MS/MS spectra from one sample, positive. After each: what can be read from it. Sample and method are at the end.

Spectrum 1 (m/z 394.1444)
70.0652 6 C4H8N+
72.0808 7 C4H10N+
84.0445 5 C4H6NO+
86.0965 7 C5H12N+
102.0372 3
103.0543 9 C8H7+
105.0700 6 C8H9+
110.0714 4
111.0554 8 C5H7N2O+
120.0808 50 C8H10N+
130.0653 4
131.0492 9 C9H7O+
148.0427 3
176.0378 5 C6H10NO3S+
183.0919 9 C12H11N2+
207.1244 3
211.0868 6 C13H11N2O+
213.1025 19 C13H13N2O+
241.0973 100 C14H13N2O2+
287.0854 6 C15H15N2O2S+
305.0954 7 C15H17N2O3S+ (loss of C3H7NO2)
330.1449 26 C17H20N3O4+ (loss of CH4OS)
Annotation: Best ion formula, uncertain: C18H24N3O5S+. tR 3.4 min.

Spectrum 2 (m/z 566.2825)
74.0598 7 C3H8NO+
86.0598 9 C4H8NO+
86.0962 100 C5H12N+
110.0711 21 C5H8N3+
120.0806 55 C8H10N+
136.0758 5 C8H10NO+
144.0655 6 C6H10NO3+
171.0764 4 C7H11N2O3+
173.0918 7 C7H13N2O3+
189.0870 19 C7H13N2O4+
191.1028 16 C7H15N2O4+
217.0822 28 C8H13N2O5+
233.1654 58 C14H21N2O+
235.1083 5 C12H15N2O3+
261.1602 22 C15H21N2O2+
263.1028 8 C13H15N2O4+
267.1093 12 C11H15N4O4+
288.1205 23 C13H20O7+•
306.1272 10 C23H16N+
364.1516 7
376.1879 18 C19H26N3O5+
435.1805 4
Annotation: Likely formula C26H39N5O9 ([M+H]+, ion C26H40N5O9+). tR 3.4 min.

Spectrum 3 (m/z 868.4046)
195.1128 30 C10H15N2O2+
216.0982 10 C8H14N3O4+
217.0822 8 C8H13N2O5+
227.1027 31 C10H15N2O4+
278.1144 17
296.1248 31
296.1612 31
324.1557 100
329.1822 9 C14H25N4O5+
340.1867 10 C16H26N3O5+
365.1824 6
393.1779 12
409.2459 20
437.2407 27
494.2248 9
522.2194 69
551.2821 22
607.3115 8
635.3044 30
652.3327 7
670.3401 60
850.3953 8 C37H56N9O14+ (loss of H2O)
Annotation: Best ion formula, uncertain: C37H58N9O15+. This scan alone may not settle the call. tR 3.5 min.

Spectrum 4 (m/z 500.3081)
70.0651 99 C4H8N+
72.0807 84 C4H10N+
84.0442 13 C4H6NO+
84.0808 18 C5H10N+
86.0964 100 C5H12N+
110.0714 18 C5H8N3+
115.0866 14 C5H11N2O+
120.0808 64 C8H10N+
121.0844 28
122.0714 18 C6H8N3+
124.0870 15 C6H10N3+
129.1022 47 C6H13N2O+
149.0824 29 C7H9N4+
150.0551 16 C8H8NO2+
167.0929 19 C7H11N4O+
171.1493 12 C9H19N2O+
183.1499 19 C10H19N2O+
185.1654 15 C10H21N2O+
187.1445 47 C9H19N2O2+
215.1400 24 C10H19N2O3+
225.1717 28 C11H21N4O+
389.2535 20 C20H37O7+
Annotation: Likely formula C23H41N5O7 ([M+H]+, ion C23H42N5O7+). This scan alone may not settle the call. tR 3.5 min.

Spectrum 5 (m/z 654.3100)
86.0600 29 C4H8NO+
86.0963 25 C5H12N+
110.0711 15 C5H8N3+
136.0758 61 C8H10NO+
150.0552 17 C8H8NO2+
159.0919 20 C10H11N2+
171.0765 15 C7H11N2O3+
172.0724 16 C6H10N3O3+
193.0977 29 C10H13N2O2+
201.1238 14 C9H17N2O3+
216.0987 83
219.1350 47
255.1094 19 C10H15N4O4+
270.0891 17 C16H14O4+•
273.1208 100 C12H19NO6+•
290.1149 25 C15H12N7+
373.1514 15 C18H21N4O5+
390.1792 19 C20H26N2O6+•
391.1639 57 C20H25NO7+•
408.1900 43 C20H28N2O7+•
436.1842 36
654.3136 20 C28H44N7O11+ (precursor)
Annotation: Best ion formula, uncertain: C28H44N7O11+. tR 3.5 min.

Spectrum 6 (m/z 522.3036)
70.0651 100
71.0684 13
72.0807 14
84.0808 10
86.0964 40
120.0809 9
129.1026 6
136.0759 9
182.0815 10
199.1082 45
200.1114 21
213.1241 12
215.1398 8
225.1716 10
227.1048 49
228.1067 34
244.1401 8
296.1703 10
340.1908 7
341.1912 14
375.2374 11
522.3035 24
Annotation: Fragments with one fitting formula: 136.0759 C8H10NO+, 129.1026 C6H13N2O+, 120.0809 C8H10N+, 86.0964 C5H12N+, 84.0808 C5H10N+, 72.0807 C4H10N+, 70.0651 C4H8N+. Commonly read as 86.0964 (leucine or isoleucine immonium), 70.0651 (proline immonium), though other structures fit. tR 3.5 min.

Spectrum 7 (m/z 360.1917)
69.0698 2
70.0651 100 C4H8N+
86.0964 41 C5H12N+
87.0998 16
116.0707 18 C5H10NO2+
120.0809 17 C8H10N+
143.1182 7 C7H15N2O+
144.1216 5
189.1239 4
190.1272 3
213.1243 8 C10H17N2O3+
217.1345 32 C13H17N2O+
245.1297 6
263.1403 5
Annotation: Likely formula C19H25N3O4 ([M+H]+, ion C19H26N3O4+). tR 3.5 min.
Structure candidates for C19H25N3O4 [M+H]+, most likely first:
  Pro-Phe-Pro, O=C(NC(Cc1ccccc1)C(=O)N1CCCC1C(=O)O)C1CCCN1 (49%)
  Phe-Pro-Pro, NC(Cc1ccccc1)C(=O)N1CCCC1C(=O)N1CCCC1C(=O)O (6%)
  something else (45%)

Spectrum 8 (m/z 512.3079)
70.0651 100 C4H8N+
72.0808 15 C4H10N+
86.0964 11 C5H12N+
98.0601 11 C5H8NO+
116.0706 7 C5H10NO2+
126.0550 7 C6H8NO2+
143.1180 6 C7H15N2O+
157.0973 5 C7H13N2O2+
169.1337 49 C9H17N2O+
185.0923 9 C8H13N2O3+
195.1132 3
197.1286 35 C10H17N2O2+
209.0924 5 C10H13N2O3+
213.0873 3
219.1343 7 C9H19N2O4+
282.1456 3
284.1247 5 C12H18N3O5+
300.1558 5 C13H22N3O5+
316.1871 30 C14H26N3O5+
351.2026 4
413.2399 48 C19H33N4O6+ (loss of C5H9NO)
512.3055 8 C24H42N5O7+ (precursor)
Annotation: Likely formula C24H41N5O7 ([M+H]+, ion C24H42N5O7+). This scan alone may not settle the call. tR 3.5 min.

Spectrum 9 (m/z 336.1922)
72.0807 5 C4H10N+
86.0964 25 C5H12N+
120.0809 100 C8H10N+
191.1185 15 C11H15N2O+
223.1089 4
233.1660 5
Annotation: Tentatively Phe-Ile-Gly, CCC(C)C(NC(=O)C(N)Cc1ccccc1)C(=O)NCC(=O)O or a related isomer (C17H25N3O4, [M+H]+). tR 3.5 min.
Structure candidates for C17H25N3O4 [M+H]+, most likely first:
  Phe-Leu-Gly, CC(C)CC(NC(=O)C(N)Cc1ccccc1)C(=O)NCC(=O)O (11%)
  Phe-Ile-Gly, CCC(C)C(NC(=O)C(N)Cc1ccccc1)C(=O)NCC(=O)O (10%)
  something else (79%)

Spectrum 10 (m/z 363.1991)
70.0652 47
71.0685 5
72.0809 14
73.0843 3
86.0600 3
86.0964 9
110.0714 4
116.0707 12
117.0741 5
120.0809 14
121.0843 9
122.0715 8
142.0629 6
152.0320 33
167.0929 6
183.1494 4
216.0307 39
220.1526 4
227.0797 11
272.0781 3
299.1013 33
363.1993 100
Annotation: Fragments with one fitting formula: 167.0929 C7H11N4O+, 122.0715 C6H8N3+, 120.0809 C8H10N+, 116.0707 C5H10NO2+, 110.0714 C5H8N3+, 86.0964 C5H12N+, 86.0600 C4H8NO+, 72.0809 C4H10N+, 70.0652 C4H8N+. Commonly read as 120.0809 (phenylalanine immonium), 86.0964 (leucine or isoleucine immonium), 70.0652 (proline immonium), though other structures fit. tR 3.5 min.

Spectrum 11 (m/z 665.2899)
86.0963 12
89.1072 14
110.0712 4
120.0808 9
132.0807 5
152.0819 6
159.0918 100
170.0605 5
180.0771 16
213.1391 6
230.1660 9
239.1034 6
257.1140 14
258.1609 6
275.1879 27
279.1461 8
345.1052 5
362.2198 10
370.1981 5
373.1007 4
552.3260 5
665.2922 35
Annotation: Fragments with one fitting formula: 159.0918 C10H11N2+, 152.0819 C7H10N3O+, 132.0807 C9H10N+, 120.0808 C8H10N+, 89.1072 C4H13N2+, 86.0963 C5H12N+. Commonly read as 159.0918 (tryptophan immonium), though other structures fit. tR 3.5 min.

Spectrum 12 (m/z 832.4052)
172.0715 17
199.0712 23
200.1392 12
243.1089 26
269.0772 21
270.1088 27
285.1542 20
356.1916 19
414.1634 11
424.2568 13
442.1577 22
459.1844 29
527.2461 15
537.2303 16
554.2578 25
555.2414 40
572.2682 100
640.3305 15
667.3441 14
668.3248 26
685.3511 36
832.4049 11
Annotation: Fragments with one fitting formula: 172.0715 C6H10N3O3+. tR 3.6 min.

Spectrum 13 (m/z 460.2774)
70.0652 8 C4H8N+
72.0808 100 C4H10N+
74.0601 4
86.0965 26 C5H12N+
100.0757 6 C5H10NO+
129.1024 4
132.1020 7 C6H14NO2+
143.1180 24 C7H15N2O+
145.0973 9 C6H13N2O2+
155.0816 9 C7H11N2O2+
157.0973 10 C7H13N2O2+
171.1129 8 C8H15N2O2+
173.0924 9 C7H13N2O3+
173.1287 29 C8H17N2O2+
187.1443 9 C9H19N2O2+
189.1236 16 C8H17N2O3+
201.1235 8 C9H17N2O3+
209.1288 4
254.1503 20 C12H20N3O3+
258.1451 8 C11H20N3O4+
272.1607 4 C12H22N3O4+
288.1923 14 C13H26N3O4+
Annotation: Likely formula C20H37N5O7 ([M+H]+, ion C20H38N5O7+). tR 3.6 min.

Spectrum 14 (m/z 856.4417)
127.0866 5 C6H11N2O+
155.0816 22 C7H11N2O2+
185.1651 4
186.1239 11 C8H16N3O2+
197.1286 4
214.1190 3
243.1345 4
247.1295 5
256.1295 11 C11H18N3O4+
284.1249 100
300.1565 6
351.2032 3
369.2140 31
397.2095 61
468.2817 10
496.2769 26
497.2360 6
516.2776 5
610.3198 14
643.3298 97 C28H47N6O11+
709.3871 10
856.4376 10 C37H62N9O14+ (precursor)
Annotation: Likely formula C37H61N9O14 ([M+H]+, ion C37H62N9O14+). tR 3.6 min.
Structure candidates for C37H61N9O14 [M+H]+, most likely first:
  CCC(C)C(NC(=O)C(CCC(=O)O)NC(=O)CNC(=O)C1CCCN1C(=O)C(NC(=O)C(N)CC(N)=O)C(C)C)C(=O)NC(C(=O)NC(CCC(=O)O)C(=O)O)C(C)C (in silico) (7%)
  CC(C)CC(NC(=O)C(CCC(=O)O)NC(=O)CNC(=O)C1CCCN1C(=O)C(NC(=O)C(N)CC(N)=O)C(C)C)C(=O)NC(C(=O)NC(CCC(=O)O)C(=O)O)C(C)C (in silico) (4%)
  something else (89%)

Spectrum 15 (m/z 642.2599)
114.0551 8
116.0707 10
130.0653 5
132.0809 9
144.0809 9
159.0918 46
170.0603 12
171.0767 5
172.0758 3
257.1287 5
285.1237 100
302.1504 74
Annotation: Candidate ion formulas, none certain: C22H40N7O15+ (100% of fragment height). Fragments with one fitting formula: 159.0918 C10H11N2+, 144.0809 C10H10N+, 132.0809 C9H10N+, 130.0653 C9H8N+, 116.0707 C5H10NO2+, 114.0551 C5H8NO2+. Commonly read as 159.0918 (tryptophan immonium), though other structures fit. tR 3.6 min.

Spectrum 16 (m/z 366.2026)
70.0649 7 C4H8N+
72.0806 100 C4H10N+
74.0598 37 C3H8NO+
86.0600 2
86.0963 4
110.0711 6 C5H8N3+
111.0916 5 C6H11N2+
120.0806 30 C8H10N+
128.1069 48 C7H14NO+
136.0758 2
138.0914 11 C8H12NO+
155.1179 6 C8H15N2O+
166.0864 29 C9H12NO2+
173.1286 49 C8H17N2O2+
201.1237 18 C9H17N2O3+
221.1290 4
249.1234 2
267.1347 15 C13H19N2O4+ (loss of C5H9NO)
Annotation: Tentatively Thr-Val-Phe, CC(C)C(NC(=O)C(N)C(C)O)C(=O)NC(Cc1ccccc1)C(=O)O or a related isomer (C18H27N3O5, [M+H]+). tR 3.6 min.
Structure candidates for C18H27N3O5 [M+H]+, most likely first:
  Val-Thr-Phe, CC(C)C(N)C(=O)NC(C(=O)NC(Cc1ccccc1)C(=O)O)C(C)O (26%)
  Thr-Val-Phe, CC(C)C(NC(=O)C(N)C(C)O)C(=O)NC(Cc1ccccc1)C(=O)O (8%)
  something else (66%)

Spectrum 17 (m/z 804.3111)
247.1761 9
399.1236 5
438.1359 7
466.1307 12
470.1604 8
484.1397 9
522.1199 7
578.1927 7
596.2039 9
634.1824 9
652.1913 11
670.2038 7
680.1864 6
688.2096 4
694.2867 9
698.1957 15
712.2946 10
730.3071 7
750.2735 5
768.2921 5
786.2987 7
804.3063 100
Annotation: Precursor loses H2O to 786.2987. tR 3.6 min.

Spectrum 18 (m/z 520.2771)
70.0651 33 C4H8N+
72.0808 47 C4H10N+
86.0964 100 C5H12N+
102.0551 4 C4H8NO2+
116.0708 11 C5H10NO2+
120.0808 17 C8H10N+
136.0758 28 C8H10NO+
169.1342 3
182.0814 13 C9H12NO3+
183.1128 3
197.1291 4
201.1237 43 C9H17N2O3+
213.1238 85 C10H17N2O3+
214.1266 5
215.1398 8 C10H19N2O3+
229.1188 66 C10H17N2O4+
247.1294 10 C10H19N2O5+
249.1602 30 C14H21N2O2+
277.1553 11 C15H21N2O3+
283.1435 4 C17H19N2O2+
295.1662 31 C15H23N2O4+
342.2025 7 C16H28N3O5+
Annotation: Best ion formula, uncertain: C25H38N5O7+. tR 3.6 min.

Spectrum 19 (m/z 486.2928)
70.0649 100 C4H8N+
72.0806 16 C4H10N+
86.0962 40 C5H12N+
98.0598 9 C5H8NO+
115.0864 6 C5H11N2O+
127.0865 20 C6H11N2O+
155.0815 13 C7H11N2O2+
171.1132 8 C8H15N2O2+
171.1496 7 C9H19N2O+
175.1193 12 C6H15N4O2+
183.1495 40 C10H19N2O+
185.1651 10 C10H21N2O+
199.1079 7 C9H15N2O3+
211.1447 17 C11H19N2O2+
213.1606 7 C11H21N2O2+
266.1293 6 C16H16N3O+
268.1667 16
284.1406 12
316.1881 22
330.2035 9 C15H28N3O5+
353.2560 10
373.2096 6
Annotation: Likely formula C22H39N5O7 ([M+H]+, ion C22H40N5O7+). This scan alone may not settle the call. tR 3.6 min.

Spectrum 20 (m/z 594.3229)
165.0264 1
219.0736 4 C9H12N2NaO3+
236.1004 2 C9H15N3NaO3+
282.1423 2
294.1063 2
307.1743 4
310.1739 5 C13H25N3NaO4+
364.1952 2
381.2112 10 C16H30N4NaO5+
392.1910 2
407.1901 4
410.2015 46 C16H29N5NaO6+
477.2793 19 C21H38N6NaO5+
478.2269 5 C20H33N5NaO7+
505.2741 1
523.2845 50 C22H40N6NaO7+ (loss of C3H5NO)
594.3223 100 C25H45N7NaO8+ (precursor)
Annotation: Best ion formula, uncertain: C25H45N7NaO8+. tR 3.6 min.

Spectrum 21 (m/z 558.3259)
72.0808 100 C4H10N+
86.0965 24 C5H12N+
143.1182 49 C7H15N2O+
169.0977 11 C8H13N2O2+
171.1134 17 C8H15N2O2+
186.1243 62 C8H16N3O2+
197.0926 7 C9H13N2O3+
197.1654 15 C11H21N2O+
214.1194 76 C9H16N3O3+
225.1607 19 C12H21N2O2+
268.1667 6
270.1825 17
271.1415 13 C13H21NO5+•
289.1521 12
313.1883 6
339.2041 11
367.1991 8
384.2259 25 C19H32N2O6+•
438.2729 9
455.2995 8
466.2676 15 C22H36N5O6+ (loss of C2H8N2O2)
483.2939 15 C22H39N6O6+ (loss of C2H5NO2)
Annotation: Best ion formula, uncertain: C24H44N7O8+. tR 3.6 min.

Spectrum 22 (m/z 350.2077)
70.0648 12 C4H8N+
72.0805 2
86.0961 58 C5H12N+
116.0703 8 C5H10NO2+
120.0805 100 C8H10N+
141.1019 2
195.0764 3
207.1131 3
233.1651 17 C14H21N2O+
237.0982 3
237.1240 7 C12H17N2O3+
Annotation: Tentatively Phe-Ile-Ala, CCC(C)C(NC(=O)C(N)Cc1ccccc1)C(=O)NC(C)C(=O)O or a related isomer (C18H27N3O4, [M+H]+). tR 3.6 min.
Structure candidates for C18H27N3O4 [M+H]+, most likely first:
  Phe-Ile-Ala, CCC(C)C(NC(=O)C(N)Cc1ccccc1)C(=O)NC(C)C(=O)O (6%)
  Leu-Phe-Ala, CC(C)CC(N)C(=O)NC(Cc1ccccc1)C(=O)NC(C)C(=O)O (6%)
  Ile-Phe-Ala, CCC(C)C(N)C(=O)NC(Cc1ccccc1)C(=O)NC(C)C(=O)O (4%)
  Phe-Ala-Ile, CCC(C)C(NC(=O)C(C)NC(=O)C(N)Cc1ccccc1)C(=O)O (3%)
  something else (81%)

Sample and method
Sample origin: Burkholderia
Mass spectrometer: Orbitrap ID-X
Genotype: empty vector control
Method: Orbitrap ID-X LC-MS/MS
Extract: XAD resin
Title: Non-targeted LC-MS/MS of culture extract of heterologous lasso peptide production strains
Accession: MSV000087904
